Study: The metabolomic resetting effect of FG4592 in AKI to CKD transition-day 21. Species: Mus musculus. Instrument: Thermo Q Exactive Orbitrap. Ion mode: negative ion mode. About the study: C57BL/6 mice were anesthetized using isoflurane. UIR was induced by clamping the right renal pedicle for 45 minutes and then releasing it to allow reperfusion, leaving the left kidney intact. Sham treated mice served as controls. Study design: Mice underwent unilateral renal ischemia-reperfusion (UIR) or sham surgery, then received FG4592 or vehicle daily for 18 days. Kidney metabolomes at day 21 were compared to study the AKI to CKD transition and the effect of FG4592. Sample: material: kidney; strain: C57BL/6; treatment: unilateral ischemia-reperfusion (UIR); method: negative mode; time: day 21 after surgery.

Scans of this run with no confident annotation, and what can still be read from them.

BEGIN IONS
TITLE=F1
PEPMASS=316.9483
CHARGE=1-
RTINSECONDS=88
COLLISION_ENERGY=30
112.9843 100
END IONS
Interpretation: Reads as salt cluster ion (C5H5O10Na4-). Estimated probability 0.91.

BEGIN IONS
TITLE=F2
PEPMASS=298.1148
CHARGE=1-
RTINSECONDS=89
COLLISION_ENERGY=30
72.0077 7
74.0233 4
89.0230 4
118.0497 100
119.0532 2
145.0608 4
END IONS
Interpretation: C10H20NO9-; most likely C9H19NO7 as [M+HCOO]-. No structure assigned. Estimated probability 0.75.
Peak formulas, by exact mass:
  72.0077 C2H2NO2-
  74.0233 C2H4NO2-
  118.0497 C4H8NO3- (C6H12O6 lost)
Ranked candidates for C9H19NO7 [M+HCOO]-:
  16% CC(O)C(N)C(=O)OCC(O)C(O)C(O)CO (in silico)
  84% other

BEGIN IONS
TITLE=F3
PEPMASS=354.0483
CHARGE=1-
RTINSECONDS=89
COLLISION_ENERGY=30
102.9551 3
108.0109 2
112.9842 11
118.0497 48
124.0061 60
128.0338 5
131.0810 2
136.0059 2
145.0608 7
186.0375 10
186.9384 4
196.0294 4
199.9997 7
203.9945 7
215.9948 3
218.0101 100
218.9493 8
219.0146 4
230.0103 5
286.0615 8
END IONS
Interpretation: Best ion formula, uncertain: C9H17NNaO10S-. This ion alone may not settle the call. Estimated probability 0.87.
Peak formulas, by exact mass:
  112.9842 C2H2NaO4-
  118.0497 C4H8NO3-
  124.0061 C2H6NO3S-
  128.0338 C5H6NO3-

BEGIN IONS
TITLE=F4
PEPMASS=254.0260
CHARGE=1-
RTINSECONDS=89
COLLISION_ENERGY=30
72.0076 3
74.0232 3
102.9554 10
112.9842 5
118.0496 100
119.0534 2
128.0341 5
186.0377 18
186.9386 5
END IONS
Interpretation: Candidate ion formulas, none certain: C6H12N3O4S2- (90% of fragment height). Small ions: 118.0496 C4H8NO3-.

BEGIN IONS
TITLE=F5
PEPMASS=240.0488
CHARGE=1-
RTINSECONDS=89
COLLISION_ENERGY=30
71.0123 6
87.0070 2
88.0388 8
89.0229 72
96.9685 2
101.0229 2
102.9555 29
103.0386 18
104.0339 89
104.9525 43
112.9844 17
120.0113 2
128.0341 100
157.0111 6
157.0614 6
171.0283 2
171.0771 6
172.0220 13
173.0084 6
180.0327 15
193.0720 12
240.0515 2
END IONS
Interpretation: Candidate ion formulas, none certain: C10H10NO6- (63% of fragment height). If right, neutral C10H11NO6, [M-H]-. Under C10H10NO6-: fragment formulas: 173.0084 C6H5O6-, 172.0220 C6H6NO5-, 157.0111 C6H5O5-, 128.0341 C5H6NO3-, 104.0339 C3H6NO3-, 103.0386 C4H7O3-, 89.0229 C3H5O3-, 88.0388 C3H6NO2-, 71.0123 C3H3O2-.

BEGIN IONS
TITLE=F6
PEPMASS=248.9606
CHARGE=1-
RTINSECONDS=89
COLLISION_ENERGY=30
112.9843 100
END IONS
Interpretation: Reads as salt cluster ion (C4O4F6Na-). Estimated probability 0.97.

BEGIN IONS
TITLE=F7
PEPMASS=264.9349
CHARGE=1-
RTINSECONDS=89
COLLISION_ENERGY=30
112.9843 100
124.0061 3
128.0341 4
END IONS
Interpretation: Reads as inorganic or metal-containing ion. Estimated probability 0.80.

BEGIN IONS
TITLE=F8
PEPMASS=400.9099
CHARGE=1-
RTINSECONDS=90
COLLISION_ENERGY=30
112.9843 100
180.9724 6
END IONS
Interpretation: Reads as salt cluster ion (C6H6O12Na4K-). Estimated probability 0.96.

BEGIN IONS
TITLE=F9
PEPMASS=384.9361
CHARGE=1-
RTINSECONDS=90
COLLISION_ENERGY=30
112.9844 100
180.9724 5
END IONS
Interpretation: Reads as salt cluster ion (C6O6F9Na2-). Estimated probability 0.94.

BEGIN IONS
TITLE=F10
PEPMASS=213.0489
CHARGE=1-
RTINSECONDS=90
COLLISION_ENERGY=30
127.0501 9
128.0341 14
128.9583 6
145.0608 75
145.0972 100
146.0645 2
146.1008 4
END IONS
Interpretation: The ion is C6H10N2NaO5-. This ion alone may not settle the call. Much of the strong signal is not assigned to this ion.

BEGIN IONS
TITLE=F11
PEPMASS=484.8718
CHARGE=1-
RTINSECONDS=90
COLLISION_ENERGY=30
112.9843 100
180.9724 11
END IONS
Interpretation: Reads as inorganic or metal-containing ion. Estimated probability 0.80.

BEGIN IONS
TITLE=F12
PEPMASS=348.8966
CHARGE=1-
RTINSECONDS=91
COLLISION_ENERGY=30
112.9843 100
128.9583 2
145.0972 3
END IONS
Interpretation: Reads as salt cluster ion (C5H3O8F3NaK2-). Estimated probability 0.91.

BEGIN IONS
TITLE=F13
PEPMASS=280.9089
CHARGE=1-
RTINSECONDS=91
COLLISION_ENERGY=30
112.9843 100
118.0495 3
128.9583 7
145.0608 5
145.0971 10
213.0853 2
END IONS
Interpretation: Reads as salt cluster ion (C4H4O8NaK2-). Estimated probability 0.94.

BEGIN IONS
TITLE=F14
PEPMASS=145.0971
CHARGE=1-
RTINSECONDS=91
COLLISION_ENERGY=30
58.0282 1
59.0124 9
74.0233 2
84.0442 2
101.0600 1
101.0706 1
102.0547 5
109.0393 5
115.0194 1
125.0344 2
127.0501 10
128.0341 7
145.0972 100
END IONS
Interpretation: The ion is C6H13N2O2-. A better scan would help confirm this.

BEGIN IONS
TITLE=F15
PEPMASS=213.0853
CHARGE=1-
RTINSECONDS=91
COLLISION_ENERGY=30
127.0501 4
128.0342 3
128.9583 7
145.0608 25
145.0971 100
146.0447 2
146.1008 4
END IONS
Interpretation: C7H14N2NaO4-; most likely C6H14N2O2 as [M-H+HCOONa]-. No structure assigned. Class: Carboxylic acids and derivatives. This ion alone may not settle the call. Estimated probability 0.88.
Peak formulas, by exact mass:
  145.0608 C5H9N2O3- (C2H5NaO lost)
  145.0971 C6H13N2O2- (CHNaO2 lost)

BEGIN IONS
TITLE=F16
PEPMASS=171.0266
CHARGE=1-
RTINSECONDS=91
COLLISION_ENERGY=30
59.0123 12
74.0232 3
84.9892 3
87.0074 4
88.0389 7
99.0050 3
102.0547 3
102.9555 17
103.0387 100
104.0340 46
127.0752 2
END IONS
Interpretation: Small ions: 104.0340 C3H6NO3-, 103.0387 C4H7O3-, 59.0123 C2H3O2-.

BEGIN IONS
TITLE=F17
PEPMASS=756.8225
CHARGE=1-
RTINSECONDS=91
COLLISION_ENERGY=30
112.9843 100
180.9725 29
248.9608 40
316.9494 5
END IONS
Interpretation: Reads as salt cluster ion (C11H11O22Na8K2-). Estimated probability 0.86.

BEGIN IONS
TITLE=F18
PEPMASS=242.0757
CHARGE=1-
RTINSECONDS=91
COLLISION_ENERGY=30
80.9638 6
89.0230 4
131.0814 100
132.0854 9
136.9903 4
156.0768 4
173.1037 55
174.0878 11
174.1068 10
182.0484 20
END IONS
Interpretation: Best ion formula, uncertain: C7H13N3NaO5-. This ion alone may not settle the call. Estimated probability 0.59.
Peak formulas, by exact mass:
  89.0230 C3H5O3- (C4H8N3NaO2 lost)
  131.0814 C5H11N2O2- (C2H2NNaO3 lost)
  174.0878 C6H12N3O3- (CHNaO2 lost)

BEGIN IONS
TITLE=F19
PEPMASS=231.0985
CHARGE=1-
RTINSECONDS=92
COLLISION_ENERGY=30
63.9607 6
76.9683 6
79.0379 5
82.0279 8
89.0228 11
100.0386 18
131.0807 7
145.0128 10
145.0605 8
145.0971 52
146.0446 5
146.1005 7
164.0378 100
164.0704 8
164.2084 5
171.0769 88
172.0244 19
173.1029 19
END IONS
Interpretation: Mass differences fit C3H9N to 172.0244, C2H4O2 to 171.0769, C3H2O3 to 145.0971. Small ions: 89.0228 C3H5O3-.
